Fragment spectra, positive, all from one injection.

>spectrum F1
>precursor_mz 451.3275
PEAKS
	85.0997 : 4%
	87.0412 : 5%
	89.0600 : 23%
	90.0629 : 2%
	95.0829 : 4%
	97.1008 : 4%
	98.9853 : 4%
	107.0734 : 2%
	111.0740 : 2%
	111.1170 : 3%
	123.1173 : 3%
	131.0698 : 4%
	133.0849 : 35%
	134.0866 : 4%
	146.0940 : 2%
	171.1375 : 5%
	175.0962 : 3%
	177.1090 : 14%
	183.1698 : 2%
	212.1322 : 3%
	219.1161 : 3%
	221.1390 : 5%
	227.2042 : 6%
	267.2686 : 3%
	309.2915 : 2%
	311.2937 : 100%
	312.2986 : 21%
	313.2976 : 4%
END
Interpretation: Ranked ion formulas (unconfirmed): C23H47O8+ 0.41. Low-mass fragments fit 89.0600 C4H9O2+. Possible markers: 89.0600 (polyethylene glycol unit). RT 475 s.

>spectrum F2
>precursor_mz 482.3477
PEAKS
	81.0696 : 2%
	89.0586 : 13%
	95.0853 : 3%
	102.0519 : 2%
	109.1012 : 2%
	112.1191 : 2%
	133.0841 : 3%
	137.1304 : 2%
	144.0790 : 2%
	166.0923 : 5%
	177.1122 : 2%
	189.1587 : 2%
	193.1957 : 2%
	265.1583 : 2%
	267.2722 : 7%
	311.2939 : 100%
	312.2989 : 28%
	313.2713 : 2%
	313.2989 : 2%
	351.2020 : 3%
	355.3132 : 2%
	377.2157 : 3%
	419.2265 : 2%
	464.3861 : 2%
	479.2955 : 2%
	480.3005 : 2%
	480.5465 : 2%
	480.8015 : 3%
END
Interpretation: Ranked ion formulas (unconfirmed): C27H48NO6+ 0.57. Top candidate: [M+H]+ of C27H47NO6. Low-mass fragments fit 89.0586 C4H9O2+. RT 474 s.

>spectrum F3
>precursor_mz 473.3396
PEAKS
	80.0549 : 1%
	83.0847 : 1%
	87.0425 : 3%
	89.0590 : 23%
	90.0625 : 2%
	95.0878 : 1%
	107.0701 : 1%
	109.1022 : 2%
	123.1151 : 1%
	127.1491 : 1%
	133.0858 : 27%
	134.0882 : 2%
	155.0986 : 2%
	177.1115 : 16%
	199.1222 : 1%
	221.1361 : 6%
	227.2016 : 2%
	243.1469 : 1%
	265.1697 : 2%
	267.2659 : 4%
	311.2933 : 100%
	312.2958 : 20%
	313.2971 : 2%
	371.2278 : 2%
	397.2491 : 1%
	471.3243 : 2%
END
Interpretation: Best ion formula, uncertain: C28H45N2O4+. This scan alone may not settle the call. (p = 0.51). RT 474 s.
Annotated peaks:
311.2933 C20H39O2+

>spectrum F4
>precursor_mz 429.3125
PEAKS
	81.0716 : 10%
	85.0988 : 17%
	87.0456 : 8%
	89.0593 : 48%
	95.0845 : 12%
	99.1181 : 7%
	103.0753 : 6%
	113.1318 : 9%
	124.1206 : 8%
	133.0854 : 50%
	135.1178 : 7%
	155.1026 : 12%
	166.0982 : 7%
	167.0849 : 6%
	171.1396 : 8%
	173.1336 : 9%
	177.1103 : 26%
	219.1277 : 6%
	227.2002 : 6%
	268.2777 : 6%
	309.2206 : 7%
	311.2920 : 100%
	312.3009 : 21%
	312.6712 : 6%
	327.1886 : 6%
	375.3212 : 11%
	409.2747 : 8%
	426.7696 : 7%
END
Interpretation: Low-mass fragments fit 113.1318 C8H17+, 103.0753 C5H11O2+, 95.0845 C7H11+, 89.0593 C4H9O2+. Possible markers: 89.0593 (polyethylene glycol unit). RT 478 s.

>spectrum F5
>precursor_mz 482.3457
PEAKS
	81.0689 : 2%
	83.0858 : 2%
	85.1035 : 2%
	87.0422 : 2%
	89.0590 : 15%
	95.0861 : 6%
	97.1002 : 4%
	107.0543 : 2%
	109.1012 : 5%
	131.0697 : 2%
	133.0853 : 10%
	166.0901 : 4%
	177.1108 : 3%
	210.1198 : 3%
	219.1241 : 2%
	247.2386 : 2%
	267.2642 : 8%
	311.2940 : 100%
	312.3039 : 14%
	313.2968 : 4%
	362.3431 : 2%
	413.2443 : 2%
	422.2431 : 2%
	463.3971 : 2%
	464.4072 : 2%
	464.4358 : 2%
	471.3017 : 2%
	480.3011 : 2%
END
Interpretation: Low-mass fragments fit 95.0861 C7H11+, 89.0590 C4H9O2+. RT 475 s.

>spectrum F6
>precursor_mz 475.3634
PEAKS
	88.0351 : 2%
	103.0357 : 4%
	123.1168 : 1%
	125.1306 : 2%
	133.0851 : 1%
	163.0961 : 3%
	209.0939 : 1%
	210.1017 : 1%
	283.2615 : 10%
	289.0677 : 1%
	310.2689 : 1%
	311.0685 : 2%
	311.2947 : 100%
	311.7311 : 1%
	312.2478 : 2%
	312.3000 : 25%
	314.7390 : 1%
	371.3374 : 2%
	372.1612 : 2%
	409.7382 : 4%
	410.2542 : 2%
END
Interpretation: Likely 2-[2-[2-(2-octadecanoyloxyethoxy)ethoxy]ethoxy]acetic acid, CCCCCCCCCCCCCCCCCC(=O)OCCOCCOCCOCC(=O)O or a close isomer (C26H50O7, [M+H]+). (p = 0.79). RT 480 s.
Annotated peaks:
311.2947 C20H39O2+
283.2615 C18H35O2+
Candidates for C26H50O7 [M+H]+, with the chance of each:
2-[2-[2-(2-octadecanoyloxyethoxy)ethoxy]ethoxy]acetic acid, CCCCCCCCCCCCCCCCCC(=O)OCCOCCOCCOCC(=O)O 0.79
not listed 0.21

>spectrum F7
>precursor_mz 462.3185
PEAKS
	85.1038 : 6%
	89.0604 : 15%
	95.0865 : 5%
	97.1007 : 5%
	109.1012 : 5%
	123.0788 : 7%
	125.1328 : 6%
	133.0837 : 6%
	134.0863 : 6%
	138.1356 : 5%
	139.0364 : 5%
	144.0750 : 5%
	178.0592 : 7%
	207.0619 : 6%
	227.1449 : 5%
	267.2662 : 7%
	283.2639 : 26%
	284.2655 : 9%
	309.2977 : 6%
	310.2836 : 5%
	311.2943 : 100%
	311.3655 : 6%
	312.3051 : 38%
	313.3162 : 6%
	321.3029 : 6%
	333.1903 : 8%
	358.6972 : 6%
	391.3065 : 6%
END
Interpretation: Best ion formula, uncertain: C27H44NO5+. This scan alone may not settle the call. (p = 0.80). RT 477 s.
Annotated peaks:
311.2943 C20H39O2+
267.2662 C18H35O+
125.1328 C9H17+
109.1012 C8H13+
97.1007 C7H13+
Candidates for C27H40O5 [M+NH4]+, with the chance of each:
Nummularogenin, CC1CCC2(OC1)OC1CC3C4CCC5CC(O)C(=O)CC5(C)C4CC(=O)C3(C)C1C2C 0.10
CC1COC2(OC3CC4C5CCC6CC(O)CCC6(C)C5CC(=O)C4(C)C3C2C)C(=O)C1 0.07
CC1CCC2(OC1)OC1CC3C4CCC5CC(O)CCC5(C)C4C(=O)C(=O)C3(C)C1C2C 0.07
CC1CCC2(OC1)OC1CC3C4CCC5=CC(O)C(O)CC5(C)C4CC(=O)C3(C)C1C2C 0.03
not listed 0.73

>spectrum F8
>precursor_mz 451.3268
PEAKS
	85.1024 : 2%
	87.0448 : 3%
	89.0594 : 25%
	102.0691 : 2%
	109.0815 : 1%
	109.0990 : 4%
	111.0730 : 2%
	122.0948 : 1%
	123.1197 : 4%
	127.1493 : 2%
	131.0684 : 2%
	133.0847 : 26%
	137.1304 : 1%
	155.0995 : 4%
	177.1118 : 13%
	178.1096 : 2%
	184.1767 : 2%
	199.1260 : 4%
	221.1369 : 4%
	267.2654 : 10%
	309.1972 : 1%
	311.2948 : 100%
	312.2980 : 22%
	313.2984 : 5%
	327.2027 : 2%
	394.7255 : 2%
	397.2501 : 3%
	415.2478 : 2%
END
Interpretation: Ranked ion formulas (unconfirmed): C23H47O8+ 0.47. Low-mass fragments fit 89.0594 C4H9O2+. Possible markers: 89.0594 (polyethylene glycol unit). RT 477 s.

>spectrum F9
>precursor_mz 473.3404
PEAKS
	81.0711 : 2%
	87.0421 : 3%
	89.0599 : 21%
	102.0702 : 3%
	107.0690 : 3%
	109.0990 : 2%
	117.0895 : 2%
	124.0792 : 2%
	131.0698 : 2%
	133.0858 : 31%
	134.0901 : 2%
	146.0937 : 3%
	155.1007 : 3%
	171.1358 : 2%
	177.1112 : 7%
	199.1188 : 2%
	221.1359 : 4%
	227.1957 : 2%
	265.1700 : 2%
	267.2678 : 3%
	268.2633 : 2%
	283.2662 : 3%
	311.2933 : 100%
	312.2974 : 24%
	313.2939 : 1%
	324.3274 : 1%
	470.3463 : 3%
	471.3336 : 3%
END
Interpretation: Low-mass fragments fit 133.0858 C6H13O3+, 89.0599 C4H9O2+. Possible markers: 133.0858 (polyethylene glycol unit), 89.0599 (polyethylene glycol unit). RT 473 s.

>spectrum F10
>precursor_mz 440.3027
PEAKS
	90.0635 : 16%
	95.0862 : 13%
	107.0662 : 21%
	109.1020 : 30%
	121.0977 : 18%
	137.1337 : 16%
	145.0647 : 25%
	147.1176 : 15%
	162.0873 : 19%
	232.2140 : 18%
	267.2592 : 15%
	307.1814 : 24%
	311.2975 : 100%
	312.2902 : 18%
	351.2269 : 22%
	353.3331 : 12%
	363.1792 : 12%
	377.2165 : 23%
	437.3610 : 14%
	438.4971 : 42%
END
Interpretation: Best ion formula, uncertain: C24H42NO6+. The call may need more than this one scan. RT 478 s.

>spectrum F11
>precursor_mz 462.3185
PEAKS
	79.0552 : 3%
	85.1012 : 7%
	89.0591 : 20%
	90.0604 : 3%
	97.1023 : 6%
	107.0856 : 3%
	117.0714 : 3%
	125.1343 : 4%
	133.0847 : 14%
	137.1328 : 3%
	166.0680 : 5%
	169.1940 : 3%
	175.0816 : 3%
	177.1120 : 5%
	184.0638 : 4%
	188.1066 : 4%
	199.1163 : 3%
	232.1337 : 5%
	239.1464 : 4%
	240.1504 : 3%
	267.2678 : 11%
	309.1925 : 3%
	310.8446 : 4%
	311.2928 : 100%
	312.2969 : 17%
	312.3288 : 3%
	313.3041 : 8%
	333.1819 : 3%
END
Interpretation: Best ion formula, uncertain: C27H44NO5+. This scan alone may not settle the call. (p = 0.80). RT 476 s.
Annotated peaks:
311.2928 C20H39O2+
267.2678 C18H35O+
85.1012 C6H13+
Candidates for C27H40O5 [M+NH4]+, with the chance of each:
CC1CCC2(OC1)OC1CC3C4CCC5CC(O)CCC5(C)C4C(=O)C(=O)C3(C)C1C2C 0.10
CC1COC2(OC3CC4C5CCC6CC(O)CCC6(C)C5CC(=O)C4(C)C3C2C)C(=O)C1 0.07
Nummularogenin, CC1CCC2(OC1)OC1CC3C4CCC5CC(O)C(=O)CC5(C)C4CC(=O)C3(C)C1C2C 0.03
not listed 0.80

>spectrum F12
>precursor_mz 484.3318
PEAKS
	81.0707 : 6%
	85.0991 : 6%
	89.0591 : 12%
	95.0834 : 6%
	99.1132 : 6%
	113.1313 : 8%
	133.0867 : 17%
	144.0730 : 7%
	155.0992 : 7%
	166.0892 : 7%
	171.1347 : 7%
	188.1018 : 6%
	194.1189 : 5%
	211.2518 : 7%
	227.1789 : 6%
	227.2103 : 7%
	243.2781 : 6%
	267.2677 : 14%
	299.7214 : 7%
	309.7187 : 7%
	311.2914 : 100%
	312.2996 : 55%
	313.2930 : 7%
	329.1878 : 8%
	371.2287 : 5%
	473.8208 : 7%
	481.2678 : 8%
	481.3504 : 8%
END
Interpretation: Low-mass fragments fit 113.1313 C8H17+, 89.0591 C4H9O2+. RT 472 s.

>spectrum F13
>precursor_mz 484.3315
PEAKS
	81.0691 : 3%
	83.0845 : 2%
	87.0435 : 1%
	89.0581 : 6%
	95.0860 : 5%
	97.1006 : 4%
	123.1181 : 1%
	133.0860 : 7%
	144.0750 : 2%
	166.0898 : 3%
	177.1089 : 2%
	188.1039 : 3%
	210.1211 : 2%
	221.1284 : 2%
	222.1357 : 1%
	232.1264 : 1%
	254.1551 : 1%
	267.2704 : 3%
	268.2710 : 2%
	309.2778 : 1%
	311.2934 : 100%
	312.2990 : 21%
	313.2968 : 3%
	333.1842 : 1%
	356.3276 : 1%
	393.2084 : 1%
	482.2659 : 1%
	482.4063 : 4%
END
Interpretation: Low-mass fragments fit 133.0860 C6H13O3+, 95.0860 C7H11+. RT 475 s.

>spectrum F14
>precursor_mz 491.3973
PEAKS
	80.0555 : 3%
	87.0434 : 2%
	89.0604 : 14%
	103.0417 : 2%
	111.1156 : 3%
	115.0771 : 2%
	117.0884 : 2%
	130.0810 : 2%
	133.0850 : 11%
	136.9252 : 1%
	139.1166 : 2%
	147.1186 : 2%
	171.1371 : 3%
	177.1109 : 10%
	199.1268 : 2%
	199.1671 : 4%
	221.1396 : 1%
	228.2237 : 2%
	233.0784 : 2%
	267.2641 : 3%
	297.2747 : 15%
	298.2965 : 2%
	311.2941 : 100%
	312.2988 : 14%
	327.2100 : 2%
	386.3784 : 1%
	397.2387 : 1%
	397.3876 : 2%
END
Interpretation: Best ion formula, uncertain: C27H55O7+. (p = 0.58). RT 473 s.
Annotated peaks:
311.2941 C20H39O2+
199.1671 C12H23O2+
Candidates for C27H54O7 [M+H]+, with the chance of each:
2-[2,3-bis(2-hydroxyethoxy)propoxy]ethyl octadecanoate, CCCCCCCCCCCCCCCCCC(=O)OCCOCC(COCCO)OCCO 0.08
CCCCCCCCCCCCCCCCCC(=O)OCCOCC(O)COCCOCCO (in silico) 0.04
not listed 0.88

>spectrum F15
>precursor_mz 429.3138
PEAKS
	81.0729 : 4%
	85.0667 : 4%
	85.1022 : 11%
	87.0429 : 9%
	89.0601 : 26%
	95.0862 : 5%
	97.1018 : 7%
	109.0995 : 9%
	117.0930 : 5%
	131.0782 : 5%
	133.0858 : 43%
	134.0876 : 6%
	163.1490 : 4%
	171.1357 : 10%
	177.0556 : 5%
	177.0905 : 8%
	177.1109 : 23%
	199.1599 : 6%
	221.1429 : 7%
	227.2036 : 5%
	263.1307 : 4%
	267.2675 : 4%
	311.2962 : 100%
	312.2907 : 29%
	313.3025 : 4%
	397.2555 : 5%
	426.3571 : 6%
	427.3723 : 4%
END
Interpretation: Low-mass fragments fit 133.0858 C6H13O3+, 89.0601 C4H9O2+, 87.0429 C4H7O2+. Possible markers: 133.0858 (polyethylene glycol unit), 89.0601 (polyethylene glycol unit). RT 477 s.

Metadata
Source: Homo sapiens
Mass spectrometer: maXis
Study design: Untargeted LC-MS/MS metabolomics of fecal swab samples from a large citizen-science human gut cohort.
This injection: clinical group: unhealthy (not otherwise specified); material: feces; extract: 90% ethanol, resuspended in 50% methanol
Study: AmericanGut3K dataset
Keywords: Fecal
